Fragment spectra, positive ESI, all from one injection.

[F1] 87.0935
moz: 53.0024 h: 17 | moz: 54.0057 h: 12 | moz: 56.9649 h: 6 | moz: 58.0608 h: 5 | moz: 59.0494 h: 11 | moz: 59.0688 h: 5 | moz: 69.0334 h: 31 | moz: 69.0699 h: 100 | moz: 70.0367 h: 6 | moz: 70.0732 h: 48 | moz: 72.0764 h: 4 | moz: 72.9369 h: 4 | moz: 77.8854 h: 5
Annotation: Not annotated. tR 317 s.

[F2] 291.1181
moz: 74.0600 h: 36 ann: C3H8NO+ | moz: 84.0445 h: 9 ann: C4H6NO+ | moz: 102.0549 h: 13 ann: C4H8NO2+ | moz: 103.0257 h: 3 | moz: 116.0705 h: 23 ann: C5H10NO2+ | moz: 126.0547 h: 5 ann: C6H8NO2+ | moz: 130.0497 h: 21 ann: C5H8NO3+ | moz: 144.0654 h: 23 ann: C6H10NO3+ | moz: 144.1203 h: 3 | moz: 148.0603 h: 100 ann: C5H10NO4+ | moz: 235.7545 h: 3 | moz: 241.8287 h: 3 | moz: 260.9981 h: 3 | moz: 274.9710 h: 4
Annotation: [M+H]+ of C11H18N2O7; a weak lead is CC(O)C(=O)NC(C)C(=O)NC(CCC(=O)O)C(=O)O or something close to it. Class: Carboxylic acids and derivatives. tR 364 s.
Possible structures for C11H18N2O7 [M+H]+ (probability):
66% CC(O)C(=O)NC(C)C(=O)NC(CCC(=O)O)C(=O)O
34% none of these

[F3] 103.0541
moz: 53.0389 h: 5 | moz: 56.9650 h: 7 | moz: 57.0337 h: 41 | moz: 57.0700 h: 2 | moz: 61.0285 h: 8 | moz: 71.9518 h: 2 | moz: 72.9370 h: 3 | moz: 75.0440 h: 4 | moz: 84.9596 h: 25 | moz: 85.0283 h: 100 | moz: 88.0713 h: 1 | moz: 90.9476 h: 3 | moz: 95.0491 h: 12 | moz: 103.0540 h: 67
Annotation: The ion is C8H7+. Another ion of the same compound would help confirm this. Some main peaks are unassigned, so the spectrum may be mixed. tR 318 s.

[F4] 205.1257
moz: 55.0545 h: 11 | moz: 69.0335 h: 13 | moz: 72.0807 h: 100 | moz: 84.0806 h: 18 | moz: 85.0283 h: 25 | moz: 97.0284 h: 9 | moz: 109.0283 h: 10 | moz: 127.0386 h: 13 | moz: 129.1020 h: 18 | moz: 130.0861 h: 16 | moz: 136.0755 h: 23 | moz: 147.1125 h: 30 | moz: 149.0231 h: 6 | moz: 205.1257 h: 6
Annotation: Small ions: 129.1020 C6H13N2O+, 55.0545 C4H7+. tR 386 s.

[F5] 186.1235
moz: 56.0498 h: 84 ann: C3H6N+ | moz: 58.0654 h: 34 ann: C3H8N+ | moz: 60.0559 h: 19 | moz: 70.0652 h: 29 ann: C4H8N+ | moz: 84.0443 h: 73 ann: C4H6NO+ | moz: 85.0285 h: 27 ann: C4H5O2+ | moz: 86.0963 h: 48 ann: C5H12N+ | moz: 114.0550 h: 32 ann: C5H8NO2+ (loss of C3H8N2) | moz: 126.0549 h: 47 ann: C6H8NO2+ (loss of C2H8N2) | moz: 138.0549 h: 58 | moz: 140.1434 h: 22 | moz: 144.0651 h: 28 | moz: 169.1333 h: 25 | moz: 175.1187 h: 100
Annotation: Tentative composition C8H16N3O2+. Another ion of the same compound would help confirm this. tR 366 s.

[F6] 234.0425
moz: 60.0446 h: 14 ann: C2H6NO+ | moz: 86.0963 h: 73 ann: C5H12N+ | moz: 87.0997 h: 56 | moz: 120.0655 h: 8 ann: C4H10NO3+ | moz: 128.0701 h: 6 ann: C6H10NO2+ | moz: 128.1071 h: 13 | moz: 132.1018 h: 13 | moz: 137.0596 h: 89 ann: C8H9O2+ (loss of H3NO3S) | moz: 174.1120 h: 18 | moz: 188.1278 h: 70 | moz: 192.0863 h: 8 | moz: 216.9953 h: 5 | moz: 217.0162 h: 100 ann: C8H9O5S+ (loss of NH3) | moz: 234.0425 h: 11 ann: C8H12NO5S+ (precursor)
Annotation: Tentative composition C8H12NO5S+. tR 366 s.
Possible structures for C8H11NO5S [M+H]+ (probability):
16% dopamine 3-O-sulfate, NCCc1ccc(O)c(OS(=O)(=O)O)c1
84% none of these

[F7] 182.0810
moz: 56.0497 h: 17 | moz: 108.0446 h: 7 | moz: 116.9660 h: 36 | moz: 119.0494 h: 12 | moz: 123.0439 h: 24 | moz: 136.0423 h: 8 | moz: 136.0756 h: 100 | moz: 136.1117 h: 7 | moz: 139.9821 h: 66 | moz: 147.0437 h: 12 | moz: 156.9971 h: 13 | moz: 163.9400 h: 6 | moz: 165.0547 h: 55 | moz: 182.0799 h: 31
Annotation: Losses from the precursor: NH3 to 165.0547, H2O + NH3 to 147.0437, CH2O2 to 136.0756. Small ions: 136.0756 C8H10NO+, 123.0439 C7H7O2+, 108.0446 C6H6NO+, 56.0497 C3H6N+. Possible markers: 136.0756 (tyrosine immonium). tR 330 s.

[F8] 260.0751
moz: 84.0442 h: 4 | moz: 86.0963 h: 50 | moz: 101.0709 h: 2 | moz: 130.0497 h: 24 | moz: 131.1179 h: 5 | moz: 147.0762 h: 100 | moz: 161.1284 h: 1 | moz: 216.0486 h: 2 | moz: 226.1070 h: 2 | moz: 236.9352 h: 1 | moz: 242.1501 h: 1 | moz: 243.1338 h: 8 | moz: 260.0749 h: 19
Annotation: The ion is C9H11N5NaO3+. Another ion of the same compound would help confirm this. tR 336 s.

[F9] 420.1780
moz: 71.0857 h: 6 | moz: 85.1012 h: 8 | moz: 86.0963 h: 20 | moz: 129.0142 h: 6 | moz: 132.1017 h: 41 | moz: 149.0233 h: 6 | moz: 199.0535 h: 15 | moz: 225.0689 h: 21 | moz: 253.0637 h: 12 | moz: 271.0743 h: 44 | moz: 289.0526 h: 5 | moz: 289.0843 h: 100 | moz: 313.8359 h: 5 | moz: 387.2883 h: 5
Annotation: Small ions: 132.1017 C6H14NO2+, 86.0963 C5H12N+, 85.1012 C6H13+, 71.0857 C5H11+. Possible markers: 86.0963 (leucine or isoleucine immonium). tR 311 s.

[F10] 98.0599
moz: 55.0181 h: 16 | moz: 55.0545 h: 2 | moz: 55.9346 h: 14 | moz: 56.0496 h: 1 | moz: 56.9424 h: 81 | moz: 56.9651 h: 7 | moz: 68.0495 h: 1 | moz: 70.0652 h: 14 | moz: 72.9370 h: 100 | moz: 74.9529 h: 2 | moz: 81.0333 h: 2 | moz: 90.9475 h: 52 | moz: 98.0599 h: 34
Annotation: The ion is C5H8NO+. Another ion of the same compound would help confirm this. Some main peaks are unassigned, so the spectrum may be mixed. tR 326 s.

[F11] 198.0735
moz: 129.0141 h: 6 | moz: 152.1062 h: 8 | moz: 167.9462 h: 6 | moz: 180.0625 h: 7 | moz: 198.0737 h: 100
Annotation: Tentative composition C7H13NNaO4+. tR 314 s.

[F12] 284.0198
moz: 58.0816 h: 3 | moz: 76.0882 h: 4 | moz: 124.0061 h: 5 ann: C2H6NO3S+ | moz: 187.0368 h: 31 ann: C9H8NaO3+ (loss of H3NO3S) | moz: 204.0630 h: 100 ann: C9H11NNaO3+ (loss of SO3) | moz: 239.9319 h: 4 | moz: 242.0329 h: 6 | moz: 284.0185 h: 32 ann: C9H11NNaO6S+ (precursor)
Annotation: Tentative composition C9H11NNaO6S+. Another ion of the same compound would help confirm this. tR 320 s.

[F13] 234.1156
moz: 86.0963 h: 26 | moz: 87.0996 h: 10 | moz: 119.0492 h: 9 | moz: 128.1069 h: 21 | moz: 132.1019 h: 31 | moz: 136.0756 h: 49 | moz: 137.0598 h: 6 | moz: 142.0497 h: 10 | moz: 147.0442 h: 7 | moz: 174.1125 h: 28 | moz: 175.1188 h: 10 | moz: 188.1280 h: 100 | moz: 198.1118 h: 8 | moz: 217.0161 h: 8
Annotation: Tentative formulas, best first: C10H20NO3S+ (81% of fragment height). If right, neutral C10H19NO3S, [M+H]+. Assuming C10H20NO3S+: fragment formulas: 198.1118 C10H16NO3+, 188.1280 C9H18NO3+, 174.1125 C8H16NO3+, 142.0497 C6H8NO3+, 137.0598 C8H9O2+, 136.0756 C8H10NO+, 132.1019 C6H14NO2+, 128.1069 C7H14NO+, 119.0492 C8H7O+, 86.0963 C5H12N+. tR 383 s.

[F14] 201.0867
moz: 70.0653 h: 8 ann: C4H8N+ | moz: 72.0809 h: 13 ann: C4H10N+ | moz: 84.0443 h: 74 ann: C4H6NO+ | moz: 90.0549 h: 100 ann: C3H8NO2+ | moz: 114.0546 h: 7 ann: C5H8NO2+ (loss of C3H5NO2) | moz: 116.9661 h: 13 | moz: 155.0815 h: 25 ann: C7H11N2O2+ (loss of CH2O2) | moz: 155.1619 h: 17 | moz: 155.9747 h: 15 | moz: 158.9884 h: 8 | moz: 173.1279 h: 19 | moz: 177.9564 h: 15 | moz: 184.0970 h: 24 | moz: 201.0876 h: 22 ann: C8H13N2O4+ (precursor)
Annotation: Tentative composition C8H13N2O4+. Another ion of the same compound would help confirm this. tR 375 s.

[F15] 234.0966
moz: 60.0446 h: 13 ann: C2H6NO+ | moz: 86.0963 h: 100 ann: C5H12N+ | moz: 87.0996 h: 75 | moz: 120.0658 h: 9 ann: C4H10NO3+ | moz: 128.0707 h: 7 ann: C6H10NO2+ | moz: 128.1068 h: 14 ann: C7H14NO+ | moz: 132.1017 h: 19 ann: C6H14NO2+ | moz: 137.0598 h: 6 ann: C8H9O2+ (loss of CH7NO4) | moz: 174.1122 h: 15 | moz: 188.1279 h: 73 | moz: 192.0869 h: 11 ann: C7H14NO5+ (loss of C2H2O) | moz: 198.1129 h: 8 | moz: 216.1426 h: 8 | moz: 217.0165 h: 7
Annotation: C9H16NO6+; most likely C9H15NO6 as [M+H]+. No structure assigned. tR 362 s.

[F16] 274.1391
moz: 61.9958 h: 4 | moz: 70.0652 h: 14 ann: C4H8N+ | moz: 72.0806 h: 6 ann: C4H10N+ | moz: 84.0444 h: 8 ann: C4H6NO+ | moz: 84.0806 h: 5 ann: C5H10N+ | moz: 86.0964 h: 29 ann: C5H12N+ | moz: 116.0705 h: 100 ann: C5H10NO2+ | moz: 130.0491 h: 5 ann: C5H8NO3+ | moz: 131.0813 h: 15 ann: C5H11N2O2+ | moz: 159.0763 h: 13 ann: C6H11N2O3+ | moz: 161.1280 h: 6 ann: C7H17N2O2+ | moz: 173.0918 h: 12 ann: C7H13N2O3+ | moz: 175.1185 h: 11 | moz: 274.1390 h: 7 ann: C11H20N3O5+ (precursor)
Annotation: [M+H]+ of C11H19N3O5; a weak lead is Thr-Gly-Pro, CC(O)C(N)C(=O)NCC(=O)N1CCCC1C(=O)O or something close to it. Class: Polypeptides. tR 387 s.
Possible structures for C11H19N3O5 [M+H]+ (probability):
62% Thr-Gly-Pro, CC(O)C(N)C(=O)NCC(=O)N1CCCC1C(=O)O
5% Ser-Ala-Pro, CC(NC(=O)C(N)CO)C(=O)N1CCCC1C(=O)O
4% Gly-Thr-Pro, CC(O)C(NC(=O)CN)C(=O)N1CCCC1C(=O)O
29% none of these

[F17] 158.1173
moz: 56.0498 h: 18 ann: C3H6N+ | moz: 70.0653 h: 12 ann: C4H8N+ (loss of C4H8O2) | moz: 72.0808 h: 16 ann: C4H10N+ (loss of C4H6O2) | moz: 73.0841 h: 16 | moz: 86.0963 h: 15 ann: C5H12N+ (loss of C3H4O2) | moz: 97.0074 h: 20 | moz: 102.0550 h: 14 ann: C4H8NO2+ (loss of C4H8) | moz: 106.9919 h: 18 | moz: 111.9680 h: 23 | moz: 112.1120 h: 100 ann: C7H14N+ (loss of CH2O2) | moz: 125.0023 h: 64 | moz: 129.9789 h: 12 | moz: 130.1052 h: 13 | moz: 158.1173 h: 79 ann: C8H16NO2+ (precursor)
Annotation: Tentative composition C8H16NO2+. tR 378 s.

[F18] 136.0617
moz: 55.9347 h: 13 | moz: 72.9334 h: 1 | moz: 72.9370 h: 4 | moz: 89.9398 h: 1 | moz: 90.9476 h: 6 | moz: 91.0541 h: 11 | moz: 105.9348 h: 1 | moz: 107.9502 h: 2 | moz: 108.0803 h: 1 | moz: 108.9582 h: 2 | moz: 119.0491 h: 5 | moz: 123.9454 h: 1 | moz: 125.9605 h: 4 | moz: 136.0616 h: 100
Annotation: The ion is C5H6N5+. This scan alone may not settle the call. tR 334 s.

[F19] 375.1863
moz: 86.0963 h: 86 ann: C5H12N+ | moz: 102.0549 h: 18 ann: C4H8NO2+ | moz: 133.0606 h: 54 ann: C4H9N2O3+ | moz: 148.0603 h: 46 ann: C5H10NO4+ | moz: 182.1289 h: 25 ann: C9H16N3O+ | moz: 183.1127 h: 31 ann: C9H15N2O2+ | moz: 200.1393 h: 18 ann: C9H18N3O2+ | moz: 210.1235 h: 19 ann: C10H16N3O2+ | moz: 215.1387 h: 100 ann: C10H19N2O3+ | moz: 217.1179 h: 20 ann: C9H17N2O4+ | moz: 243.1334 h: 69 ann: C11H19N2O4+ | moz: 244.0920 h: 26 ann: C9H14N3O5+ | moz: 262.1029 h: 12 ann: C9H16N3O6+ | moz: 357.1754 h: 33 ann: C15H25N4O6+ (loss of H2O)
Annotation: C15H27N4O7+; most likely C15H26N4O7 as [M+H]+. No structure assigned. Class: Polypeptides. tR 384 s.
Possible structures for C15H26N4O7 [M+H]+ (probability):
8% Leu-Glu-Asn, CC(C)CC(N)C(=O)NC(CCC(=O)O)C(=O)NC(CC(N)=O)C(=O)O
3% Ile-Glu-Asn, CCC(C)C(N)C(=O)NC(CCC(=O)O)C(=O)NC(CC(N)=O)C(=O)O
89% none of these

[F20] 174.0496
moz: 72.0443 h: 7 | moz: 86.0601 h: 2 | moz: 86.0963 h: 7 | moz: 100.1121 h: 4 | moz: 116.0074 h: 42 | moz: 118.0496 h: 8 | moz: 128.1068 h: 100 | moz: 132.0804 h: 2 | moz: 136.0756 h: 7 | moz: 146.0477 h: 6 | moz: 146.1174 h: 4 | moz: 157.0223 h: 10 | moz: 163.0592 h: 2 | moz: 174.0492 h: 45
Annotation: Small ions: 118.0496 C4H8NO3+, 72.0443 C3H6NO+. tR 311 s.

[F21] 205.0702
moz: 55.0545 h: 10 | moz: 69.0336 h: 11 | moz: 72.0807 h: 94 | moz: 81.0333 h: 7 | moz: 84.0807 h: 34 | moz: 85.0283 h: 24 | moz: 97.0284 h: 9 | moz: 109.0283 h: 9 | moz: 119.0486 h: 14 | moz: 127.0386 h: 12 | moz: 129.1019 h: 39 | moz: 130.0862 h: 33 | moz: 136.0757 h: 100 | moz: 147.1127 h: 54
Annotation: Small ions: 136.0757 C8H10NO+, 127.0386 C6H7O3+, 97.0284 C5H5O2+, 85.0283 C4H5O2+, 84.0807 C5H10N+, 81.0333 C5H5O+, 69.0336 C4H5O+, 55.0545 C4H7+. Possible markers: 136.0757 (tyrosine immonium), 84.0807 (lysine or pipecolate immonium). tR 387 s.

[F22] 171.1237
moz: 70.0651 h: 100 ann: C4H8N+ | moz: 72.0443 h: 18 ann: C3H6NO+ (loss of C4H9N3) | moz: 72.0807 h: 21 ann: C4H10N+ (loss of C3H5N3O) | moz: 83.0852 h: 4 | moz: 89.0708 h: 40 ann: C3H9N2O+ (loss of C4H6N2) | moz: 100.0756 h: 1 | moz: 112.0867 h: 92 ann: C5H10N3+ (loss of C2H5NO) | moz: 125.0708 h: 2 | moz: 141.9704 h: 1 | moz: 143.1176 h: 6 | moz: 171.1244 h: 46 ann: C7H15N4O+ (precursor)
Annotation: C7H15N4O+; most likely C7H14N4O as [M+H]+. No structure assigned. tR 386 s.
Possible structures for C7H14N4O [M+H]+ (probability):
14% CC(=O)NC1CCCN1C(=N)N (in silico)
6% CC(=O)NCCC1CN=C(N)N1
3% CNC(=O)C1CCCN1C(=N)N (in silico)
3% N=C(N)N1CCCC1CC(N)=O (in silico)
74% none of these

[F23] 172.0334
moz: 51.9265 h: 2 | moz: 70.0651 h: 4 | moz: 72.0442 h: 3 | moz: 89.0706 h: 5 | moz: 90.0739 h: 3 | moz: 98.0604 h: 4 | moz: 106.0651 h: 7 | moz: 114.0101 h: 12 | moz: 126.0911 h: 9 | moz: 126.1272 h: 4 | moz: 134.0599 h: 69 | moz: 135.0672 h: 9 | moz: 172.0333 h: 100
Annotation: Tentative composition C8H9ClNO+. The selected precursor is its M+2 isotope peak. tR 356 s.

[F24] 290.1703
moz: 72.0807 h: 31 ann: C4H10N+ | moz: 74.0599 h: 2 | moz: 120.0654 h: 10 ann: C4H10NO3+ | moz: 143.1178 h: 100 ann: C7H15N2O+ | moz: 171.1125 h: 39 ann: C8H15N2O2+ | moz: 201.0866 h: 1 | moz: 201.1231 h: 8 ann: C9H17N2O3+ (loss of C3H7NO2) | moz: 219.1335 h: 2 | moz: 272.1593 h: 9 ann: C12H22N3O4+ (loss of H2O)
Annotation: [M+H]+ of C12H23N3O5; a weak lead is Val-Ala-Thr, CC(NC(=O)C(N)C(C)C)C(=O)NC(C(=O)O)C(C)O or something close to it. tR 377 s.
Possible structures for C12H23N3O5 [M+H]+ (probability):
56% Val-Ala-Thr, CC(NC(=O)C(N)C(C)C)C(=O)NC(C(=O)O)C(C)O
3% Ala-Val-Thr, CC(N)C(=O)NC(C(=O)NC(C(=O)O)C(C)O)C(C)C
41% none of these

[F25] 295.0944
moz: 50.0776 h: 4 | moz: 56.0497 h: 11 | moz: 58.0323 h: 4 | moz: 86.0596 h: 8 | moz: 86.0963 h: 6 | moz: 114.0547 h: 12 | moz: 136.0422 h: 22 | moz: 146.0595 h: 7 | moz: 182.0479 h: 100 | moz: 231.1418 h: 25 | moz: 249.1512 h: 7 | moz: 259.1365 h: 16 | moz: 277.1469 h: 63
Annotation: Small ions: 114.0547 C5H8NO2+, 86.0963 C5H12N+, 86.0596 C4H8NO+, 56.0497 C3H6N+. tR 379 s.

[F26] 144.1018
moz: 56.0497 h: 9 ann: C3H6N+ (loss of C4H8O2) | moz: 60.0446 h: 16 ann: C2H6NO+ (loss of C5H8O) | moz: 70.0651 h: 10 ann: C4H8N+ (loss of C3H6O2) | moz: 84.0441 h: 10 ann: C4H6NO+ (loss of C3H8O) | moz: 84.0807 h: 10 ann: C5H10N+ (loss of C2H4O2) | moz: 85.0282 h: 49 ann: C4H5O2+ (loss of C3H9N) | moz: 98.0599 h: 46 ann: C5H8NO+ (loss of C2H6O) | moz: 98.0963 h: 55 ann: C6H12N+ (loss of CH2O2) | moz: 102.0550 h: 14 ann: C4H8NO2+ (loss of C3H6) | moz: 116.9718 h: 69 | moz: 117.9797 h: 14 | moz: 126.0549 h: 18 | moz: 132.9667 h: 11 | moz: 144.1018 h: 100 ann: C7H14NO2+ (precursor)
Annotation: The ion is C7H14NO2+. Class: Carboxylic acids and derivatives. tR 374 s.

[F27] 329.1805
moz: 70.0651 h: 27 ann: C4H8N+ | moz: 115.0863 h: 7 ann: C5H11N2O+ | moz: 143.0816 h: 4 ann: C6H11N2O2+ | moz: 157.1083 h: 1 | moz: 173.0918 h: 2 | moz: 187.1075 h: 100 ann: C8H15N2O3+ | moz: 197.9839 h: 1 | moz: 312.1664 h: 3 | moz: 322.2325 h: 1
Annotation: [M+H]+ of C14H24N4O5; a weak lead is CC(N)C(=O)NC(C)C(=O)N1CCCC1C(=O)NC(C)C(=O)O or something close to it. Class: Polypeptides. tR 389 s.
Possible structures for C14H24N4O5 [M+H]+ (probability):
61% CC(N)C(=O)NC(C)C(=O)N1CCCC1C(=O)NC(C)C(=O)O
39% none of these

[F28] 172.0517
moz: 70.0651 h: 6 ann: C4H8N+ | moz: 72.0444 h: 4 ann: C3H6NO+ | moz: 89.0709 h: 5 | moz: 90.0746 h: 3 | moz: 94.0651 h: 2 | moz: 107.0488 h: 4 | moz: 114.0104 h: 100 ann: C5H5ClN+ (loss of C3H6O) | moz: 126.0911 h: 6 | moz: 126.1280 h: 5 | moz: 136.0755 h: 16 ann: C8H10NO+ (loss of HCl) | moz: 154.0864 h: 3 | moz: 154.1226 h: 3 | moz: 155.0256 h: 26 ann: C8H8ClO+ (loss of NH3) | moz: 172.0521 h: 85 ann: C8H11ClNO+ (precursor)
Annotation: Tentative composition C8H11ClNO+. tR 320 s.

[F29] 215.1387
moz: 70.0651 h: 100 ann: C4H8N+ | moz: 71.9097 h: 2 | moz: 72.0807 h: 9 ann: C4H10N+ | moz: 74.0964 h: 9 ann: C4H12N+ | moz: 84.0446 h: 3 | moz: 86.0962 h: 31 ann: C5H12N+ | moz: 92.0816 h: 2 | moz: 96.9406 h: 2 | moz: 112.1075 h: 2 | moz: 116.0528 h: 3 | moz: 128.1413 h: 3 | moz: 130.0497 h: 11 ann: C5H8NO3+ (loss of C5H11N) | moz: 169.1335 h: 5 ann: C9H17N2O+ (loss of CH2O2) | moz: 215.1386 h: 69 ann: C10H19N2O3+ (precursor)
Annotation: [M+H]+ of C10H18N2O3; a weak lead is H-Pro-Val-OH, CC(C)C(NC(=O)C1CCCN1)C(=O)O or something close to it. Class: Carboxylic acids and derivatives. tR 348 s.
Possible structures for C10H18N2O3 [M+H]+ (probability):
38% H-Pro-Val-OH, CC(C)C(NC(=O)C1CCCN1)C(=O)O
62% none of these

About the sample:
Sample origin: Homo sapiens
Sample: method: LC-MS/MS positive, data-dependent MS2 setting IE2; material: vaginal fluid
Study: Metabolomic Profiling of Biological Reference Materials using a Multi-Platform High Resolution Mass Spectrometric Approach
Keywords: Metabolomics, Biofluid
Repository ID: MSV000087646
